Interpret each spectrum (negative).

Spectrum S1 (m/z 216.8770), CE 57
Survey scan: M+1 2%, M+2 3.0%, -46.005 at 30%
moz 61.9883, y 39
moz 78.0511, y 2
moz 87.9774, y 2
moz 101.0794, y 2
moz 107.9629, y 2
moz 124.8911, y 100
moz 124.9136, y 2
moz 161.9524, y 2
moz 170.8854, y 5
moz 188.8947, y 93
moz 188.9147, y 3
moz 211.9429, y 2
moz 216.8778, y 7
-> Reads as inorganic or metal-containing ion. Confidence 0.80. RT 331 s.

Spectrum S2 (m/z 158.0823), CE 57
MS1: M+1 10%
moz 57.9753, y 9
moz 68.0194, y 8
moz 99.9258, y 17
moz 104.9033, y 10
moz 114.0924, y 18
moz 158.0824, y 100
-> Ion C7H12NO3-, likely [M-H]- of C7H13NO3; structure open. RT 331 s.

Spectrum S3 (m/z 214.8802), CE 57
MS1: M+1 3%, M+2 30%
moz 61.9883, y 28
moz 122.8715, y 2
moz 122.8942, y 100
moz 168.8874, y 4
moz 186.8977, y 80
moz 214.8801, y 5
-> Reads as inorganic or metal-containing ion. Confidence 0.80. RT 331 s.

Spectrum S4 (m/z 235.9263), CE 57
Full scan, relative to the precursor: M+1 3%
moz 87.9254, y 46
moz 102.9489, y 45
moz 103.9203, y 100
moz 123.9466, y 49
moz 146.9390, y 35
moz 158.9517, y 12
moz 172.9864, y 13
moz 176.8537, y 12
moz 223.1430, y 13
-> Reads as inorganic or metal-containing ion. Confidence 0.80. RT 332 s.

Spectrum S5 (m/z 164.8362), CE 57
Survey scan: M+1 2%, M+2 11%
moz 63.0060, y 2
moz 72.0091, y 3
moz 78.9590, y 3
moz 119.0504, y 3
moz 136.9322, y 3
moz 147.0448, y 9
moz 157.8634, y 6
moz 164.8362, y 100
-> Reads as inorganic or metal-containing ion. This scan alone may not settle the call. Confidence 0.78. RT 332 s.

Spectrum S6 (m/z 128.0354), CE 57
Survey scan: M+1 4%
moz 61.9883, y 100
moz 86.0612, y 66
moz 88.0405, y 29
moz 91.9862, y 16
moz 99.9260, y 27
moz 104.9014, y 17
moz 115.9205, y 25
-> Best ion formula, uncertain: C5H6NO3-. Much of the strong signal is not assigned to this ion. RT 332 s.

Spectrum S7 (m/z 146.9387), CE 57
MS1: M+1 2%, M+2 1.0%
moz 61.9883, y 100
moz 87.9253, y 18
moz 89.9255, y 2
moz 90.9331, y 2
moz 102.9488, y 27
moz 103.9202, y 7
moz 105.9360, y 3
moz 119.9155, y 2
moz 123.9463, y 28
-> Reads as inorganic or metal-containing ion. Confidence 0.80. RT 332 s.

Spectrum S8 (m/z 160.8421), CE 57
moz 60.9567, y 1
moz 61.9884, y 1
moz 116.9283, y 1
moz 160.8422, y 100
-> Reads as inorganic or metal-containing ion. This scan alone may not settle the call. Confidence 0.78. RT 332 s.

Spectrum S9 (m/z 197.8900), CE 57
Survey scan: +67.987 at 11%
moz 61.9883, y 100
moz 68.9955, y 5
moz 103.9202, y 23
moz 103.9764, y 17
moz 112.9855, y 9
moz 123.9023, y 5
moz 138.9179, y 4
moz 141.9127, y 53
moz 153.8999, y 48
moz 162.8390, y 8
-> Reads as inorganic or metal-containing ion. Confidence 0.80. RT 333 s.

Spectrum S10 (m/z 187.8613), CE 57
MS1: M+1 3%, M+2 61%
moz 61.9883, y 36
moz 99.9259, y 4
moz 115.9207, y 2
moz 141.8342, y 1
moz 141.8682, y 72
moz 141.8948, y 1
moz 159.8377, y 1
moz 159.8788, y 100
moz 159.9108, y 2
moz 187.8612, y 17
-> Reads as inorganic or metal-containing ion. Confidence 0.80. RT 334 s.

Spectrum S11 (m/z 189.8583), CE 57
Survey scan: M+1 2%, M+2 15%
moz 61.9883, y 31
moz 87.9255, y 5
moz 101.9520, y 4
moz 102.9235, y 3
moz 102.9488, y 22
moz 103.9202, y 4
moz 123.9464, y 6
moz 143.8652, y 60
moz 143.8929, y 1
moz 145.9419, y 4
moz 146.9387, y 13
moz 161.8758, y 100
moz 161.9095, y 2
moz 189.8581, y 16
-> Reads as inorganic or metal-containing ion. Confidence 0.80. RT 334 s.

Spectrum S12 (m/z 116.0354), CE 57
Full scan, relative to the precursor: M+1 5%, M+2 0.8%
moz 72.0455, y 41, ann C3H6NO-
moz 73.0295, y 95, ann C3H5O2-
moz 88.0404, y 6, ann C3H6NO2-
moz 89.0147, y 12
moz 98.0249, y 64, ann C4H4NO2-
moz 99.0092, y 14, ann C4H3O3-
moz 99.9258, y 100
moz 116.0354, y 30, ann C4H6NO3- (precursor)
-> Ion formula C4H6NO3-; adduct and structure open. Confidence 1.00. RT 334 s.

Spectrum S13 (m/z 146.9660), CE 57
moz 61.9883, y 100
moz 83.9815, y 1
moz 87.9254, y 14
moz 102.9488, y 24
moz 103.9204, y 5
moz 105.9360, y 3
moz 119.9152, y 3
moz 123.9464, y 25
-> Reads as inorganic or metal-containing ion. Confidence 0.80. The spectrum may be mixed. RT 334 s.

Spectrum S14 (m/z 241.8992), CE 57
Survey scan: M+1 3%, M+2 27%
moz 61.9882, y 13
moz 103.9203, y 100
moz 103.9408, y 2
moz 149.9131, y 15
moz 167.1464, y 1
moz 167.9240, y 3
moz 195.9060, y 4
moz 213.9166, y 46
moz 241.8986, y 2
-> Reads as inorganic or metal-containing ion. Confidence 0.80. RT 335 s.

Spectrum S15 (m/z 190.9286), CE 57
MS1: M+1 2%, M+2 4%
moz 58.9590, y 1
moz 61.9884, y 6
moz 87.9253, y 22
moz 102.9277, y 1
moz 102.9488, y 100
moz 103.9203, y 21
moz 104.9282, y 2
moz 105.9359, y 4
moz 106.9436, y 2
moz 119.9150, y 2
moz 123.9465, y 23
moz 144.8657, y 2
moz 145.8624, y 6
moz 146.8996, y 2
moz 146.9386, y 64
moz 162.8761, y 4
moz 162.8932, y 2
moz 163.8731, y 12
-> Reads as inorganic or metal-containing ion. Confidence 0.80. RT 335 s.

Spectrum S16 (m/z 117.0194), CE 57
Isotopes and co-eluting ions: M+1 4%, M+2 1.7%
moz 73.0295, y 100, ann C3H5O2-
moz 74.0248, y 4
moz 99.0090, y 8, ann C4H3O3-
moz 99.9259, y 99
moz 100.9261, y 5
moz 117.0193, y 17, ann C4H5O4- (precursor)
-> [M-H]- of C4H6O4, probably Succinic acid, O=C(O)CCC(=O)O. Confidence 0.75. RT 335 s.
Ranked candidates for C4H6O4 [M-H]-: Succinic acid, O=C(O)CCC(=O)O 75%; not listed 25%

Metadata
Source given for the study: Eggerthella lenta
Acquired on: Thermo Q Exactive HF hybrid Orbitrap
Run details: time point: TP3; material: Bacterial culture supernatant; arg group: HR; sample: HR_c_TP3i_3; chromatography: HILIC; ACQUITY UPLC BEH Amide (150 x 2.1mm,1.7um)
Study: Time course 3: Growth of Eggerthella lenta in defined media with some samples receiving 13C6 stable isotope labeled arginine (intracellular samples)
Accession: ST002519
